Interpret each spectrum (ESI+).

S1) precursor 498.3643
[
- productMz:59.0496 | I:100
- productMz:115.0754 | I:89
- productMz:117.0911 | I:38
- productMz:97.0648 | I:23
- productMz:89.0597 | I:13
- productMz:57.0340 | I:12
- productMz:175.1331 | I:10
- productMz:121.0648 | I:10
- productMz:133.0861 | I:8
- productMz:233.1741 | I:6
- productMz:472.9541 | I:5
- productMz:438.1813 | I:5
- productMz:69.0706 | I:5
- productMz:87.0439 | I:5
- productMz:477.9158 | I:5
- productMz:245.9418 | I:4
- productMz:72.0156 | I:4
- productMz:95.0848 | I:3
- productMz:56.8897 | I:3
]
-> Ion C24H52NO9+, likely [M+NH4]+ of C24H48O9; structure open. Class: Organooxygen compounds. (p = 0.86). Retention time: 245 s.
Annotated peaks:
  57.0340 = C3H5O+
  59.0496 = C3H7O+
  69.0706 = C5H9+
  87.0439 = C4H7O2+
  89.0597 = C4H9O2+
  97.0648 = C6H9O+
  115.0754 = C6H11O2+
  117.0911 = C6H13O2+
  121.0648 = C8H9O+
  133.0861 = C6H13O3+
  175.1331 = C9H19O3+
  233.1741 = C12H25O4+

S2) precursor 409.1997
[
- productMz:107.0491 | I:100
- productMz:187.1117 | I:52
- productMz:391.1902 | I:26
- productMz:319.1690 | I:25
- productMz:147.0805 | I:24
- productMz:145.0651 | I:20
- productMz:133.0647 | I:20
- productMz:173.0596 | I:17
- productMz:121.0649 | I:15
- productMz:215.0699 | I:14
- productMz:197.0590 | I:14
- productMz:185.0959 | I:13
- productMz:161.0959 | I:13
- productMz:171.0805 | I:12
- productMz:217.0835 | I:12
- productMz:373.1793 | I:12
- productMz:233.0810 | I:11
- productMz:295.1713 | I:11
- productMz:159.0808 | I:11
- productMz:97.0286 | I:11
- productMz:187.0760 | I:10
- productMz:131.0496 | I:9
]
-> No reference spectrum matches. Formula candidates: C25H29O5+ (score 0.75, explains 88%); C17H33N2O7S+ (score 0.13, explains 88%); C19H30N4O4P+ (score 0.08, explains 92%). If C25H29O5+: fragment formulas: 391.1902 C25H27O4+, 373.1793 C25H25O3+, 319.1690 C22H23O2+, 233.0810 C13H13O4+, 215.0699 C13H11O3+, 197.0590 C13H9O2+, 187.1117 C13H15O+, 187.0760 C12H11O2+, 185.0959 C13H13O+, 173.0596 C11H9O2+, 171.0805 C12H11O+, 161.0959 C11H13O+, 159.0808 C11H11O+, 147.0805 C10H11O+, 145.0651 C10H9O+, 133.0647 C9H9O+, 131.0496 C9H7O+, 121.0649 C8H9O+, 107.0491 C7H7O+, 97.0286 C5H5O2+. Neutral losses: H2O to 391.1902, 2 H2O to 373.1793. Retention time: 208 s.

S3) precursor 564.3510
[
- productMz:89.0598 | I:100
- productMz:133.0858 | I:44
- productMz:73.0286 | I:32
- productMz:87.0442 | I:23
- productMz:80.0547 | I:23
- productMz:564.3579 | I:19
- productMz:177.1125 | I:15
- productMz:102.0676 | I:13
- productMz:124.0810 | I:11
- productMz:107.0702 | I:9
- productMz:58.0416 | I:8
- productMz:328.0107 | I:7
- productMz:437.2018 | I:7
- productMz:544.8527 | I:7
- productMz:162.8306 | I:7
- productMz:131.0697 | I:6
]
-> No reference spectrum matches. No formula scored well. Small ions: 133.0858 C6H13O3+, 107.0702 C4H11O3+, 89.0598 C4H9O2+, 87.0442 C4H7O2+, 73.0286 C3H5O2+. Possible markers: 133.0858 (polyethylene glycol unit), 89.0598 (polyethylene glycol unit). Retention time: 224 s.

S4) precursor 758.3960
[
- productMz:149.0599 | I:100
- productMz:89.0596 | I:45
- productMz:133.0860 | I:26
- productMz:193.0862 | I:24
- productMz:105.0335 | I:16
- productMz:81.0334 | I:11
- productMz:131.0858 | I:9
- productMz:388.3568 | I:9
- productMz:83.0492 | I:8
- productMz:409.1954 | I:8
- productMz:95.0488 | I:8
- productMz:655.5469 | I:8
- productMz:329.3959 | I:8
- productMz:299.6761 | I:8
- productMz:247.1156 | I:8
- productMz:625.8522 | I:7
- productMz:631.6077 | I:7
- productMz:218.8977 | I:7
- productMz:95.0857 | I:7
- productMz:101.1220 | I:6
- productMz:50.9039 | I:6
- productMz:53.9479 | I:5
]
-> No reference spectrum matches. Formula candidates: C37H60NO15+ (score 0.43, explains 70%). Small ions: 133.0860 C6H13O3+, 131.0858 C10H11+, 95.0857 C7H11+, 95.0488 C6H7O+, 89.0596 C4H9O2+, 83.0492 C5H7O+, 81.0334 C5H5O+. Possible markers: 133.0860 (polyethylene glycol unit), 89.0596 (polyethylene glycol unit). Retention time: 268 s.

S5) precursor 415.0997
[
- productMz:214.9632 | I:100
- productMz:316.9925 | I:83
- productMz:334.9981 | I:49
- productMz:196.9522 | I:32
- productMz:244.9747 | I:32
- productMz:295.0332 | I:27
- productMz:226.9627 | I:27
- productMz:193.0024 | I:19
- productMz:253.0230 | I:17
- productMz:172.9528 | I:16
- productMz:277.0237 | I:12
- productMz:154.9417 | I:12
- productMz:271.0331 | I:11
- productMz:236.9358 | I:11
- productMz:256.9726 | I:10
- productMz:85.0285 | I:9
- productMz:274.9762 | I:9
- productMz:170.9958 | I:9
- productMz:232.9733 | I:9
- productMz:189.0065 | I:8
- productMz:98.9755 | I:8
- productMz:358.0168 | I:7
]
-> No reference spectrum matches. No formula scored well. Small ions: 85.0285 C4H5O2+. Retention time: 19 s.

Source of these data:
Sample origin: Homo sapiens
Acquired on: Q Exactive
Treatment: bacteriophage therapy with antibiotics
Method: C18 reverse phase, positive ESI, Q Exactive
Material: nasal cavity swab
Time: day 35
Clinical group: Staphylococcus aureus device infection
Extract: ethanol-water (1:1)
Dataset: Bacteriophage
